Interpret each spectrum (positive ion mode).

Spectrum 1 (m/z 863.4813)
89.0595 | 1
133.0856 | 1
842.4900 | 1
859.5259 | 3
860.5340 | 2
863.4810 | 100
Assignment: Tentative composition C37H76NaO20+. Another ion of the same compound would help confirm this. It comes off at 181 s.

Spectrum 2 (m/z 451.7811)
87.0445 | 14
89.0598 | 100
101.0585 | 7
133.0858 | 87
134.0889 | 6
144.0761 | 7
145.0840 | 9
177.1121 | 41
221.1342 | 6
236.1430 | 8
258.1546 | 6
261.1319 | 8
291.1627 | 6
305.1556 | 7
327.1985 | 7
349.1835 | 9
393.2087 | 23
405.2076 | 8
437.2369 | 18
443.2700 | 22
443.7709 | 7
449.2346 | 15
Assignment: Small ions: 144.0761 C5H10N3O2+, 89.0598 C4H9O2+, 87.0445 C4H7O2+. Commonly read as 89.0598 (polyethylene glycol unit), though other structures fit. It comes off at 184 s.

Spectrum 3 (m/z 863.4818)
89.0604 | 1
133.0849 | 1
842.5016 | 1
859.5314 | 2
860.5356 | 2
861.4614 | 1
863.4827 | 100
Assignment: Tentative composition C37H76NaO20+. Another ion of the same compound would help confirm this. It comes off at 182 s.

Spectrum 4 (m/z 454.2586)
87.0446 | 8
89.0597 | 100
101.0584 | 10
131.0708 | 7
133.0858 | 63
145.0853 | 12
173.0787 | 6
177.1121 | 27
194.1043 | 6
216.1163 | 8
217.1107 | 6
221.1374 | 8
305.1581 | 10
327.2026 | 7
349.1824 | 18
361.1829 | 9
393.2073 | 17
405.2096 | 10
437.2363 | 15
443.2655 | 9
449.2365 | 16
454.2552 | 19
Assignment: Small ions: 89.0597 C4H9O2+, 87.0446 C4H7O2+. Commonly read as 89.0597 (polyethylene glycol unit), though other structures fit. It comes off at 183 s.

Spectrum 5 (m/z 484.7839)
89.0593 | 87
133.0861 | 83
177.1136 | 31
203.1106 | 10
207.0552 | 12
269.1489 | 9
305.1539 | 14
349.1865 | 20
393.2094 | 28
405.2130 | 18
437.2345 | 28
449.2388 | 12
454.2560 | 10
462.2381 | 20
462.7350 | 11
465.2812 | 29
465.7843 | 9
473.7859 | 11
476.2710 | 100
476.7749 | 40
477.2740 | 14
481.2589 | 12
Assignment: Small ions: 89.0593 C4H9O2+. Commonly read as 89.0593 (polyethylene glycol unit), though other structures fit. It comes off at 186 s.

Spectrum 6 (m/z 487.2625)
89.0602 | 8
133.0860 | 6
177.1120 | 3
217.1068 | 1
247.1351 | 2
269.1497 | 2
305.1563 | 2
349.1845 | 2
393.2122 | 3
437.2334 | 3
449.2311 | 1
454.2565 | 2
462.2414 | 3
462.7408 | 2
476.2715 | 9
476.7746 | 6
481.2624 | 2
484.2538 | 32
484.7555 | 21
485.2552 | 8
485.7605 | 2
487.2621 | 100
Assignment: Small ions: 89.0602 C4H9O2+. Commonly read as 89.0602 (polyethylene glycol unit), though other structures fit. It comes off at 185 s.

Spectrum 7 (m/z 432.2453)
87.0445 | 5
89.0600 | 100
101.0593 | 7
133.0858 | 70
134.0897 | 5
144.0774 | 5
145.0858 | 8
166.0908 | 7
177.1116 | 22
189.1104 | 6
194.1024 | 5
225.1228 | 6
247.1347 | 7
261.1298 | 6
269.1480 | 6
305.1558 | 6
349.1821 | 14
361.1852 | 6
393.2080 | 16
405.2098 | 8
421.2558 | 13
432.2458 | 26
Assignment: Small ions: 145.0858 C7H13O3+, 89.0600 C4H9O2+, 87.0445 C4H7O2+. Commonly read as 89.0600 (polyethylene glycol unit), though other structures fit. It comes off at 181 s.

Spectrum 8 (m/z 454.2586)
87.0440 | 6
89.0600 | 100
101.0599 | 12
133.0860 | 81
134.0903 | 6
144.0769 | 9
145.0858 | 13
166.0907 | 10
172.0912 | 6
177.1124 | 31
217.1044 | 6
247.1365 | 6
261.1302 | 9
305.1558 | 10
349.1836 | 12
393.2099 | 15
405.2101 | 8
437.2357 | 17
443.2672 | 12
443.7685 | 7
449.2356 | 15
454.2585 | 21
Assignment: Formula candidates: C19H40N3O7S+ (score 0.08, explains 66%). Small ions: 145.0858 C7H13O3+, 101.0599 C5H9O2+, 89.0600 C4H9O2+, 87.0440 C4H7O2+. Commonly read as 89.0600 (polyethylene glycol unit), though other structures fit. It comes off at 184 s.

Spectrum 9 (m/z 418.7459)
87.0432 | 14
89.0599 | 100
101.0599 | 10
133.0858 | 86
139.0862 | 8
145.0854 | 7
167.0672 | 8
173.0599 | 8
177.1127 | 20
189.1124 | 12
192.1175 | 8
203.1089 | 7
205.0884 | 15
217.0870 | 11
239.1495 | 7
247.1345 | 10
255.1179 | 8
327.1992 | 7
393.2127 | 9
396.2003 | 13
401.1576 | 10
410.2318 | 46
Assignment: Small ions: 139.0862 C7H11N2O+, 101.0599 C5H9O2+, 89.0599 C4H9O2+, 87.0432 C4H7O2+. Commonly read as 89.0599 (polyethylene glycol unit), though other structures fit. It comes off at 179 s.

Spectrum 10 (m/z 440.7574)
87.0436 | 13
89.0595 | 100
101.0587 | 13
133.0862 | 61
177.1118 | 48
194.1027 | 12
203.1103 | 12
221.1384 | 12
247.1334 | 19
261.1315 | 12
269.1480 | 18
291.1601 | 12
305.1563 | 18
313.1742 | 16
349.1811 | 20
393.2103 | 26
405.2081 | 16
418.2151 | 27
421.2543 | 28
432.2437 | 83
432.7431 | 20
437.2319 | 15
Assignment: Small ions: 89.0595 C4H9O2+, 87.0436 C4H7O2+. Commonly read as 89.0595 (polyethylene glycol unit), though other structures fit. It comes off at 181 s.

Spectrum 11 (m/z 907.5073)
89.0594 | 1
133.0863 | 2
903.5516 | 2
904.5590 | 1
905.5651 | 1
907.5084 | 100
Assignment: Small ions: 89.0594 C4H9O2+. Commonly read as 89.0594 (polyethylene glycol unit), though other structures fit. It comes off at 183 s.

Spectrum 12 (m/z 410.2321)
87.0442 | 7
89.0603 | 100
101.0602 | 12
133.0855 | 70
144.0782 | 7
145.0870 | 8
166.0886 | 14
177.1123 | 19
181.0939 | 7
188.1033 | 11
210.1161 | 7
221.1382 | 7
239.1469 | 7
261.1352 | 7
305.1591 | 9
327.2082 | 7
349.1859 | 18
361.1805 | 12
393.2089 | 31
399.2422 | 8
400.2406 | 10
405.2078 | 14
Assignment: Small ions: 101.0602 C5H9O2+, 89.0603 C4H9O2+, 87.0442 C4H7O2+. Commonly read as 89.0603 (polyethylene glycol unit), though other structures fit. It comes off at 179 s.

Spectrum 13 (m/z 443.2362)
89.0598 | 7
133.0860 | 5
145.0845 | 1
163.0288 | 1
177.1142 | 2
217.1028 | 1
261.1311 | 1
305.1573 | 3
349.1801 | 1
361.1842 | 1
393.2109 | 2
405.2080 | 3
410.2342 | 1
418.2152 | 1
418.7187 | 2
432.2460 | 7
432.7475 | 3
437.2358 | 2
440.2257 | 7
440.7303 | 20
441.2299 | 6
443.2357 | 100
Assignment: Small ions: 89.0598 C4H9O2+. Commonly read as 89.0598 (polyethylene glycol unit), though other structures fit. It comes off at 181 s.

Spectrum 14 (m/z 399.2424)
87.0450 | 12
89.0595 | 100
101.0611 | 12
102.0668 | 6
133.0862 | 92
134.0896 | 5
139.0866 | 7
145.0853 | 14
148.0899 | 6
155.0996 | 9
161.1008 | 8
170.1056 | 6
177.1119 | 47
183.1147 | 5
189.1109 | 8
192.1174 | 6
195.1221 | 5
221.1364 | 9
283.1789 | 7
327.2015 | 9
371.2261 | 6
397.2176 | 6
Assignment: Small ions: 139.0866 C7H11N2O+, 89.0595 C4H9O2+. Commonly read as 89.0595 (polyethylene glycol unit), though other structures fit. It comes off at 179 s.

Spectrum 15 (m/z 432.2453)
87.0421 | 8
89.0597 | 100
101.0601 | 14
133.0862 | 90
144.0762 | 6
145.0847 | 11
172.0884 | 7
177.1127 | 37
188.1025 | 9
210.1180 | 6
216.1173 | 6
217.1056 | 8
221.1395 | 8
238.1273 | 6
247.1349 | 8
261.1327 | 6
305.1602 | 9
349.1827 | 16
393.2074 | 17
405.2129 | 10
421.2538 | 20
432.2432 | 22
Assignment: Small ions: 144.0762 C5H10N3O2+, 101.0601 C5H9O2+, 89.0597 C4H9O2+. Commonly read as 89.0597 (polyethylene glycol unit), though other structures fit. It comes off at 182 s.

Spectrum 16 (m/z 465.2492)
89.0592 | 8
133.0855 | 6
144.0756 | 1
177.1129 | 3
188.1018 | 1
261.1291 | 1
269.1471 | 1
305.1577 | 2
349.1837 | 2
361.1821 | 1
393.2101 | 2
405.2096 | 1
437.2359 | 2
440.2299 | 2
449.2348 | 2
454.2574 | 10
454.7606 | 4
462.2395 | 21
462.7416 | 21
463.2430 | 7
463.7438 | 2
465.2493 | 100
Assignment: Small ions: 89.0592 C4H9O2+. Commonly read as 89.0592 (polyethylene glycol unit), though other structures fit. It comes off at 184 s.

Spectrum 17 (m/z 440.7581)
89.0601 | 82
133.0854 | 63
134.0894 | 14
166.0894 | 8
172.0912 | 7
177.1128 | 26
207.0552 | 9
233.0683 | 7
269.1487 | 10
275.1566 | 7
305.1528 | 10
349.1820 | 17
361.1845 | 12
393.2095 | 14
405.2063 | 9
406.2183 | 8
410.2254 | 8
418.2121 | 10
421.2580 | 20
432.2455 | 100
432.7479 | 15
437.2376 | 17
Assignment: Small ions: 89.0601 C4H9O2+. Commonly read as 89.0601 (polyethylene glycol unit), though other structures fit. It comes off at 182 s.

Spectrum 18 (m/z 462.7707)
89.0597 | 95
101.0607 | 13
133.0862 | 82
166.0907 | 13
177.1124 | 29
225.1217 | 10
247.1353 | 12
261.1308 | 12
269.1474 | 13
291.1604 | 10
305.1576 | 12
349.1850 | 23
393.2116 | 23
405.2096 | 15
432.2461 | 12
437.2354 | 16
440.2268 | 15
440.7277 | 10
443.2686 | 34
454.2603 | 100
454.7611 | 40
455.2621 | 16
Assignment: Small ions: 89.0597 C4H9O2+. Commonly read as 89.0597 (polyethylene glycol unit), though other structures fit. It comes off at 183 s.

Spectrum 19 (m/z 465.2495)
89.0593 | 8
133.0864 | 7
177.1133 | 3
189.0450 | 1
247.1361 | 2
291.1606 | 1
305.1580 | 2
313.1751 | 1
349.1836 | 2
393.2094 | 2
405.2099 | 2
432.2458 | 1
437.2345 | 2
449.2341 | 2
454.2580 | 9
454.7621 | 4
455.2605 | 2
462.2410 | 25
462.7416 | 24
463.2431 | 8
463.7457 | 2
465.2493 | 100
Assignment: Small ions: 89.0593 C4H9O2+. Commonly read as 89.0593 (polyethylene glycol unit), though other structures fit. It comes off at 183 s.

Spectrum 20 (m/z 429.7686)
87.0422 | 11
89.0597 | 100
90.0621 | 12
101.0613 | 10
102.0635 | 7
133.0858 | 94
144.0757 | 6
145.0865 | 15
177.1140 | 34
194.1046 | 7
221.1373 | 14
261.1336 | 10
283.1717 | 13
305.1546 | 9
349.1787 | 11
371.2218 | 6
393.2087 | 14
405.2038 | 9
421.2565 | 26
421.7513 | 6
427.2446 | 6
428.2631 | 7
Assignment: Small ions: 144.0757 C5H10N3O2+, 89.0597 C4H9O2+. Commonly read as 89.0597 (polyethylene glycol unit), though other structures fit. It comes off at 182 s.

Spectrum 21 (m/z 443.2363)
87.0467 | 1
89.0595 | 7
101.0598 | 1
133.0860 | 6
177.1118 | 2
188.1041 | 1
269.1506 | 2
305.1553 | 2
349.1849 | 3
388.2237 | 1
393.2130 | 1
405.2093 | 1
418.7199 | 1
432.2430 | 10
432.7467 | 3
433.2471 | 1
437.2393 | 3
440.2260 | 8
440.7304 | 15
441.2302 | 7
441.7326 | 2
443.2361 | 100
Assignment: Small ions: 101.0598 C5H9O2+, 89.0595 C4H9O2+. Commonly read as 89.0595 (polyethylene glycol unit), though other structures fit. It comes off at 182 s.

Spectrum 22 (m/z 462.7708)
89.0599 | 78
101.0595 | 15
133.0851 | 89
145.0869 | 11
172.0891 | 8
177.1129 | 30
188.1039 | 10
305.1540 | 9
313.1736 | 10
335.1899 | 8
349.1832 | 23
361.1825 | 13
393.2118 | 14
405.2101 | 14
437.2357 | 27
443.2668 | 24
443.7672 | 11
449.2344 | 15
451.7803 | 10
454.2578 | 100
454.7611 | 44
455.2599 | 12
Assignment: Small ions: 101.0595 C5H9O2+, 89.0599 C4H9O2+. Commonly read as 89.0599 (polyethylene glycol unit), though other structures fit. It comes off at 185 s.
